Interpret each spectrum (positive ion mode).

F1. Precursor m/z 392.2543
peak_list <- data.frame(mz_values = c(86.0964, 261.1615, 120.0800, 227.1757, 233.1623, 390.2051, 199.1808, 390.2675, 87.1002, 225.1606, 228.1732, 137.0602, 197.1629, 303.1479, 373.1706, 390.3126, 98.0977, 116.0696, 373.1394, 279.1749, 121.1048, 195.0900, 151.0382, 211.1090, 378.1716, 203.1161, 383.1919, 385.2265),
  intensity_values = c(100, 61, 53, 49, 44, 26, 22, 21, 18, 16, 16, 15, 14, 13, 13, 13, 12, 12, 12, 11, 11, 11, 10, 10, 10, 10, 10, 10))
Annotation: By mass alone: 137.0602 C8H9O2+, 86.0964 C5H12N+. Possible markers: 86.0964 (leucine or isoleucine immonium). Retention time: 188 s.

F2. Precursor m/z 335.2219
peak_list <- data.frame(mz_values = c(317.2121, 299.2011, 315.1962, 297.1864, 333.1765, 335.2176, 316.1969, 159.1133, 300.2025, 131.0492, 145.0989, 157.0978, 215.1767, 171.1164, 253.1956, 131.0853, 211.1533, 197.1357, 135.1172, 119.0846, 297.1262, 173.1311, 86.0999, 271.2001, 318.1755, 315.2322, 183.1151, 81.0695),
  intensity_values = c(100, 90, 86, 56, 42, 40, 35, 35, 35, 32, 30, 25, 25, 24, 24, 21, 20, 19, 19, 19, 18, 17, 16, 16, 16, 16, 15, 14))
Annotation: Ion formula C20H31O4+; adduct and structure open. Retention time: 190 s.

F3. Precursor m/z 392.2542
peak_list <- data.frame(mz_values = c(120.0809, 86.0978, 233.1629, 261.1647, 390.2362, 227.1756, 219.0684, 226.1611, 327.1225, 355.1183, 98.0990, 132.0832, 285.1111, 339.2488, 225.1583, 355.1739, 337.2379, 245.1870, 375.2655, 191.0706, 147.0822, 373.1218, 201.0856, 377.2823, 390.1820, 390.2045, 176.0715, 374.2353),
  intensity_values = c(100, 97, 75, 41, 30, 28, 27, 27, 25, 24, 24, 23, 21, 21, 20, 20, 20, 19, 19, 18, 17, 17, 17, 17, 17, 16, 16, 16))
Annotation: Likely formula C21H33N3O4 ([M+H]+, ion C21H34N3O4+). Retention time: 190 s.

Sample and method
Sample origin: Mus musculus
Acquired on: maXis
Sample metadata: material: cecum; treatment: poly I:C, no Streptococcus
Project: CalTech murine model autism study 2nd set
